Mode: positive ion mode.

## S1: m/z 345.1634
229.1013;100 = C18H13+
345.1634;64 = C27H21+ precursor
91.0542;57 = C7H7+
117.0697;20 = C9H9+
230.1075;15
129.0695;15 = C10H9+
253.1013;12 = C20H13+ (C7H8 lost)
217.1014;11 = C17H13+
91.8668;11
215.0849;10 = C17H11+
228.0924;10 = C18H12+•
115.0538;9 = C9H7+
254.1078;7
208.2067;6
-> Tentative composition C27H21+. RT = 6.7 min

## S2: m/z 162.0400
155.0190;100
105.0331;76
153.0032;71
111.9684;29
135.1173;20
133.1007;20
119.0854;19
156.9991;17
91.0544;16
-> Fragments with one fitting formula: 105.0331 C7H5O+. RT = 6.6 min

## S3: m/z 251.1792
251.1795;100 = C19H23+ precursor
209.1323;39 = C16H17+ (C3H6 lost)
193.0834;26
125.0598;13
195.1159;13 = C15H15+ (C4H8 lost)
67.0545;13 = C5H7+
117.0697;12 = C9H9+
135.1167;10 = C10H15+
188.7900;8
81.0698;8 = C6H9+
125.0961;7
95.0856;6 = C7H11+
51.9117;5
-> Tentative composition C19H23+. Another ion of the same compound would help confirm this. RT = 6.7 min

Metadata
Organism: Marinobacter
Acquired on: Q Exactive
Preparation in this study: C18 reversed-phase UHPLC on a Thermo Q Exactive, positive polarity data-dependent MS/MS.
Dataset: Bacterial inhibitory zone exp 20190118
MassIVE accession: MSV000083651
